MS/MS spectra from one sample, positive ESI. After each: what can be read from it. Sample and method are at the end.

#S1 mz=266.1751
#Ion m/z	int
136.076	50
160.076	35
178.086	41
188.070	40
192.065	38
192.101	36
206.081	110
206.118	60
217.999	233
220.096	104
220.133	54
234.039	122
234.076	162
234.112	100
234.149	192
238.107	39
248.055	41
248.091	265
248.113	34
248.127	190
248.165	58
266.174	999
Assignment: Best ion formula, uncertain: C15H24NO3+. Elutes at 240 s.

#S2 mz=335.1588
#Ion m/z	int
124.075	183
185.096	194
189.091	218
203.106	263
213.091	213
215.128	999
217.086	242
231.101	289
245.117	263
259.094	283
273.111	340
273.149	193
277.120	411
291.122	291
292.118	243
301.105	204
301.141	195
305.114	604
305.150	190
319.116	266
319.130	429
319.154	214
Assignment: Probably not a sample metabolite as such: calcium adduct ion, CaC11H30NO6Na+. Elutes at 236 s.

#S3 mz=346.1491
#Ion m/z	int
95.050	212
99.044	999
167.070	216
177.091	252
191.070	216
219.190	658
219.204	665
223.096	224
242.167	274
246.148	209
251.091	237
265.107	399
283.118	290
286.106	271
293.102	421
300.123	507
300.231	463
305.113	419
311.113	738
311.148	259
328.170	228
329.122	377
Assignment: C15H24NO8+; most likely C15H20O8 as [M+NH4]+. No structure assigned. Elutes at 232 s.
Peak formulas, by exact mass: m/z 95.050 C6H7O+; m/z 99.044 C5H7O2+; m/z 167.070 C9H11O3+; m/z 177.091 C11H13O2+; m/z 223.096 C12H15O4+; m/z 251.091 C13H15O5+ (C2H9NO3 lost); m/z 265.107 C14H17O5+ (CH7NO3 lost); m/z 283.118 C14H19O6+ (CH5NO2 lost); m/z 286.106 C13H18O7+•; m/z 293.102 C15H17O6+ (2 H2O + NH3 lost); m/z 311.113 C15H19O7+ (H2O + NH3 lost)

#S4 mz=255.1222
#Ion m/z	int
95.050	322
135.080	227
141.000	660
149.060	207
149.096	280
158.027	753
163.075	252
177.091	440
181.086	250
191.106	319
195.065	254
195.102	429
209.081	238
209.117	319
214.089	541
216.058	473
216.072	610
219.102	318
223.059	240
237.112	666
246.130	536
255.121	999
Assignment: C13H19O5+; most likely C13H18O5 as [M+H]+. No structure assigned. Elutes at 232 s.
Peak formulas, by exact mass: m/z 95.050 C6H7O+; m/z 135.080 C9H11O+; m/z 149.060 C9H9O2+; m/z 149.096 C10H13O+; m/z 163.075 C10H11O2+ (C3H8O3 lost); m/z 177.091 C11H13O2+ (C2H6O3 lost); m/z 181.086 C10H13O3+ (C3H6O2 lost); m/z 191.106 C12H15O2+ (CH2O2 + H2O lost); m/z 195.065 C10H11O4+ (C3H8O lost); m/z 195.102 C11H15O3+ (C2H4O2 lost); m/z 209.081 C11H13O4+ (C2H6O lost); m/z 209.117 C12H17O3+ (CH2O2 lost); m/z 219.102 C13H15O3+ (2 H2O lost); m/z 237.112 C13H17O4+ (H2O lost); m/z 255.121 precursor

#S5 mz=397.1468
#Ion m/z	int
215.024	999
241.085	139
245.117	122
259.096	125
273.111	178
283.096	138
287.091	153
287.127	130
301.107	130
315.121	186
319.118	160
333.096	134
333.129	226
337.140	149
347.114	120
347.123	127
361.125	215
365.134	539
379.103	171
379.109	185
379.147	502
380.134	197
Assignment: No confident match or formula. Elutes at 231 s.

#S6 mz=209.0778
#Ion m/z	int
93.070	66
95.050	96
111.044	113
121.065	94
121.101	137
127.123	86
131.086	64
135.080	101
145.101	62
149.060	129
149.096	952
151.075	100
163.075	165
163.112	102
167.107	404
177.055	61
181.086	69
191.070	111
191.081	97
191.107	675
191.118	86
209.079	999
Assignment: Best ion formula, uncertain: C9H14NaO4+. Elutes at 234 s.

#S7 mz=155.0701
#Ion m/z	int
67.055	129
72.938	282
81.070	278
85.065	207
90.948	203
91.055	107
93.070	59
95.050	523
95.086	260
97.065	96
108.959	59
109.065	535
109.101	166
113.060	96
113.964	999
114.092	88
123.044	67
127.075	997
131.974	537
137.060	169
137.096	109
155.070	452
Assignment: Ion formula C8H11O3+; adduct and structure open. Elutes at 233 s.
Peak formulas, by exact mass: m/z 67.055 C5H7+ (C3H4O3 lost); m/z 81.070 C6H9+ (C2H2O3 lost); m/z 85.065 C5H9O+ (C3H2O2 lost); m/z 91.055 C7H7+ (CH2O2 + H2O lost); m/z 93.070 C7H9+ (CH2O3 lost); m/z 95.050 C6H7O+ (C2H4O2 lost); m/z 97.065 C6H9O+ (C2H2O2 lost); m/z 109.065 C7H9O+ (CH2O2 lost); m/z 113.060 C6H9O2+ (C2H2O lost); m/z 123.044 C7H7O2+ (CH4O lost); m/z 127.075 C7H11O2+ (CO lost); m/z 137.060 C8H9O2+ (H2O lost); m/z 155.070 precursor

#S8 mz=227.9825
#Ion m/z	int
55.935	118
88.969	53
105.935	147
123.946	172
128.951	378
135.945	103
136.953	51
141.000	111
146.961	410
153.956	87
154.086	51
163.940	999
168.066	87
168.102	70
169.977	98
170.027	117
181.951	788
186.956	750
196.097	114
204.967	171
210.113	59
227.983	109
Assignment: Reads as inorganic or metal-containing ion. Elutes at 239 s.

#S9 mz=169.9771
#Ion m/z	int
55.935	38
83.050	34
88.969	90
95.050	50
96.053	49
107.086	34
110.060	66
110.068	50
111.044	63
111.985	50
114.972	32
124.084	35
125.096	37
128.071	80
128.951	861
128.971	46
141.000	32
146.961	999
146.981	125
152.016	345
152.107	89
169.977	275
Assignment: Reads as inorganic or metal-containing ion. Elutes at 236 s.

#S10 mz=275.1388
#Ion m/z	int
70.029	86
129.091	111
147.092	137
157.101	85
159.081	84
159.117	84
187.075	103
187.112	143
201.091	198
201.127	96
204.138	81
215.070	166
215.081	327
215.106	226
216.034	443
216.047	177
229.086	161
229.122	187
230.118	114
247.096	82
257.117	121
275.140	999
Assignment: Reads as metal adduct ion. Elutes at 239 s.

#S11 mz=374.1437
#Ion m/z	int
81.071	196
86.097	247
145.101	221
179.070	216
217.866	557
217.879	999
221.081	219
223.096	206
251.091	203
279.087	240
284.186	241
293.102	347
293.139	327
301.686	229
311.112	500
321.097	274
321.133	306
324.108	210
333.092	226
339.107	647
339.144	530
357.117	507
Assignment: Best ion formula, uncertain: C16H24NO9+. This scan alone may not settle the call. Elutes at 241 s.

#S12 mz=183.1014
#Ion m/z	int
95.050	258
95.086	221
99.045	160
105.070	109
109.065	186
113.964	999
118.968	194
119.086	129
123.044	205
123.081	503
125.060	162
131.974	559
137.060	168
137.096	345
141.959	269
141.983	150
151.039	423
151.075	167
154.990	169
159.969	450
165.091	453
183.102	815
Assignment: C10H15O3+; most likely C10H14O3 as [M+H]+. No structure assigned. Elutes at 238 s.

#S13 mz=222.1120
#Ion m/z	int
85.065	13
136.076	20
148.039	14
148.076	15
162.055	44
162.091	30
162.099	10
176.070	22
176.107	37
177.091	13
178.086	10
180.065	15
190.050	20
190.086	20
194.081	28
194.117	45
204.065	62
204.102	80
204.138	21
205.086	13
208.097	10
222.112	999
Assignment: C12H16NO3+; most likely C12H15NO3 as [M+H]+. No structure assigned. Elutes at 237 s.
Peak formulas, by exact mass: m/z 85.065 C5H9O+; m/z 136.076 C8H10NO+ (C4H6O2 lost); m/z 148.039 C8H6NO2+ (C4H10O lost); m/z 148.076 C9H10NO+ (C3H6O2 lost); m/z 162.055 C9H8NO2+ (C3H8O lost); m/z 162.091 C10H12NO+ (C2H4O2 lost); m/z 176.070 C10H10NO2+ (C2H6O lost); m/z 176.107 C11H14NO+ (CH2O2 lost); m/z 177.091 C11H13O2+ (CH3NO lost); m/z 178.086 C10H12NO2+ (C2H4O lost); m/z 180.065 C9H10NO3+ (C3H6 lost); m/z 190.086 C11H12NO2+ (CH4O lost); m/z 194.081 C10H12NO3+ (C2H4 lost); m/z 194.117 C11H16NO2+ (CO lost); m/z 204.102 C12H14NO2+ (H2O lost); m/z 205.086 C12H13O3+ (NH3 lost); m/z 208.097 C11H14NO3+ (CH2 lost); m/z 222.112 precursor

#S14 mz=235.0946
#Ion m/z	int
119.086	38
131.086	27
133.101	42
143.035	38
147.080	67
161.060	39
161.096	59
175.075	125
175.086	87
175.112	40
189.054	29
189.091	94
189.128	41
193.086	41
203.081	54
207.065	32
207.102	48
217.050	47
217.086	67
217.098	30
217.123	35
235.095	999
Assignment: Best ion formula, uncertain: C11H16NaO4+. Another ion of the same compound would help confirm this. Elutes at 229 s.

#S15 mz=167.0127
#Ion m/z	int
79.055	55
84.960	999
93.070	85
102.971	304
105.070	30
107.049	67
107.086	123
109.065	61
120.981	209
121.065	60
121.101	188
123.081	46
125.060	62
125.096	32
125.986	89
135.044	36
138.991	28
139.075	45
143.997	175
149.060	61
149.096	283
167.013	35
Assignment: Reads as inorganic or metal-containing ion. This scan alone may not settle the call. Elutes at 235 s.

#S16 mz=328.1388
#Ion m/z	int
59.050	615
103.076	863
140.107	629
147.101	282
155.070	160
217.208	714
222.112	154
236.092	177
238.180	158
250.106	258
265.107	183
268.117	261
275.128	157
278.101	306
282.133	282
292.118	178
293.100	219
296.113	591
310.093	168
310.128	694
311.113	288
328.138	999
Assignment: C15H22NO7+; most likely C15H21NO7 as [M+H]+. No structure assigned. Elutes at 243 s.
Peak formulas, by exact mass: m/z 59.050 C3H7O+; m/z 103.076 C5H11O2+; m/z 140.107 C8H14NO+; m/z 147.101 C7H15O3+; m/z 155.070 C8H11O3+; m/z 222.112 C12H16NO3+; m/z 236.092 C12H14NO4+ (C3H8O3 lost); m/z 265.107 C14H17O5+ (CH5NO2 lost); m/z 292.118 C15H18NO5+ (2 H2O lost); m/z 296.113 C14H18NO6+ (CH4O lost); m/z 311.113 C15H19O7+ (NH3 lost); m/z 328.138 precursor

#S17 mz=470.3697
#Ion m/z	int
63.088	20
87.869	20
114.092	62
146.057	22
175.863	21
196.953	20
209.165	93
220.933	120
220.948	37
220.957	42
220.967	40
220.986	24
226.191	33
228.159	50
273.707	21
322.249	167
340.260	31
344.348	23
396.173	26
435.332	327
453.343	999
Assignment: Tentatively O=C1CCCCCNC(=O)CCCCCNC(=O)CCCCCNC(=O)CCCCCN1 (C24H44N4O4, [M+NH4]+). Elutes at 233 s.
Candidates for C24H44N4O4 [M+NH4]+, with the chance of each: O=C1CCCCCNC(=O)CCCCCNC(=O)CCCCCNC(=O)CCCCCN1 (0.60); other (0.40)
Peak formulas, by exact mass: m/z 114.092 C6H12NO+; m/z 209.165 C12H21N2O+; m/z 322.249 C18H32N3O2+; m/z 435.332 C24H43N4O3+ (H2O + NH3 lost); m/z 453.343 C24H45N4O4+ (NH3 lost)

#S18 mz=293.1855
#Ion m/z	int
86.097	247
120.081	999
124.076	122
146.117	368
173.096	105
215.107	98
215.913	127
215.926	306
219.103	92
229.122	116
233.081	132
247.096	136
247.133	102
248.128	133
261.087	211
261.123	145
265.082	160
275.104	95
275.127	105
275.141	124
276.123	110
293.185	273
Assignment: C16H25N2O3+; most likely C16H24N2O3 as [M+H]+. No structure assigned. Elutes at 234 s.
Candidates for C16H24N2O3 [M+H]+, with the chance of each: COC(=O)C(CC(C)C)NC(=O)C(N)Cc1ccccc1 (0.10); other (0.90)
Peak formulas, by exact mass: m/z 86.097 C5H12N+; m/z 120.081 C8H10N+; m/z 124.076 C7H10NO+; m/z 146.117 C7H16NO2+; m/z 173.096 C12H13O+; m/z 215.107 C14H15O2+ (C2H10N2O lost); m/z 219.103 C13H15O3+ (C3H10N2 lost); m/z 229.122 C15H17O2+ (CH8N2O lost); m/z 247.133 C15H19O3+ (CH6N2 lost); m/z 248.128 C14H18NO3+ (C2H7N lost); m/z 293.185 precursor

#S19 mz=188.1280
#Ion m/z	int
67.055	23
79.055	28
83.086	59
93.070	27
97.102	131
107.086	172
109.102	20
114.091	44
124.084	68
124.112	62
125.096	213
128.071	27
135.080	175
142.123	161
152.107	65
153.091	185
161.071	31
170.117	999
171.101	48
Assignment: Tentatively 9-amino-9-oxononanoic acid, NC(=O)CCCCCCCC(=O)O (C9H17NO3, [M+H]+). Class: Fatty Acyls. Elutes at 232 s.
Candidates for C9H17NO3 [M+H]+, with the chance of each: 9-amino-9-oxononanoic acid, NC(=O)CCCCCCCC(=O)O (0.52); 8-amino-7-oxononanoic acid, CC(N)C(=O)CCCCCC(=O)O (0.07); 8-amino-2-methyl-8-oxooctanoic acid, CC(CCCCCC(N)=O)C(=O)O (0.05); other (0.36)
Peak formulas, by exact mass: m/z 83.086 C6H11+; m/z 97.102 C7H13+ (C2H5NO3 lost); m/z 107.086 C8H11+ (CH7NO3 lost); m/z 114.091 C6H12NO+ (C3H6O2 lost); m/z 124.112 C8H14N+ (CH2O2 + H2O lost); m/z 125.096 C8H13O+ (CH5NO2 lost); m/z 135.080 C9H11O+ (2 H2O + NH3 lost); m/z 142.123 C8H16NO+ (CH2O2 lost); m/z 152.107 C9H14NO+ (2 H2O lost); m/z 153.091 C9H13O2+ (H2O + NH3 lost); m/z 170.117 C9H16NO2+ (H2O lost); m/z 171.101 C9H15O3+ (NH3 lost)

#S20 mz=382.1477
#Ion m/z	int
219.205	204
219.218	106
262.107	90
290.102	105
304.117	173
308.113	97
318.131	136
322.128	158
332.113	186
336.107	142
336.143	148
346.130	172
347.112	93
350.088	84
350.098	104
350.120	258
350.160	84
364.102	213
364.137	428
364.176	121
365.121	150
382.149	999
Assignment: Neutral losses: H2O to 364.137, CH2O2 to 336.143, C2H6O to 336.107, C2H4O2 to 322.128. Elutes at 242 s.

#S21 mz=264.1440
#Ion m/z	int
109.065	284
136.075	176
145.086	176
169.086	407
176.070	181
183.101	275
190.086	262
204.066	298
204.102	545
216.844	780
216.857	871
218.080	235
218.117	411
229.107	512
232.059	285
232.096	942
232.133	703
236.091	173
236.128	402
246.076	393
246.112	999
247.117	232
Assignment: Ion formula C11H22NO6+; adduct and structure open. This scan alone may not settle the call. Elutes at 228 s.

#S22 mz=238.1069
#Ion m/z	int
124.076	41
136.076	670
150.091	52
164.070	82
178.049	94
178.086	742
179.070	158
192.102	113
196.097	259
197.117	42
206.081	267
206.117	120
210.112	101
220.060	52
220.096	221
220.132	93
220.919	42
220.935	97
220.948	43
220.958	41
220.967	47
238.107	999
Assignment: C12H16NO4+; most likely C12H15NO4 as [M+H]+. No structure assigned. Elutes at 229 s.
Peak formulas, by exact mass: m/z 124.076 C7H10NO+; m/z 136.076 C8H10NO+; m/z 150.091 C9H12NO+ (C3H4O3 lost); m/z 164.070 C9H10NO2+ (C3H6O2 lost); m/z 178.049 C9H8NO3+ (C3H8O lost); m/z 178.086 C10H12NO2+ (C2H4O2 lost); m/z 179.070 C10H11O3+ (C2H5NO lost); m/z 192.102 C11H14NO2+ (CH2O2 lost); m/z 196.097 C10H14NO3+ (C2H2O lost); m/z 206.081 C11H12NO3+ (CH4O lost); m/z 210.112 C11H16NO3+ (CO lost); m/z 238.107 precursor

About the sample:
Source given for the study: environmental samples
Preparation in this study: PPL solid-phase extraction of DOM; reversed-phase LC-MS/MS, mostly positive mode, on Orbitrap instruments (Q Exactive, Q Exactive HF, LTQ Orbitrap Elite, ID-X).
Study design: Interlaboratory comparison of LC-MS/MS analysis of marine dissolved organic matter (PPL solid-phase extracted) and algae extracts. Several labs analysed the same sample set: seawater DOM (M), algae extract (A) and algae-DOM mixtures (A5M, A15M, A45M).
This injection: material: algae extract 15% in marine DOM; extract: PPL solid-phase extraction; method: laboratory 8
Project: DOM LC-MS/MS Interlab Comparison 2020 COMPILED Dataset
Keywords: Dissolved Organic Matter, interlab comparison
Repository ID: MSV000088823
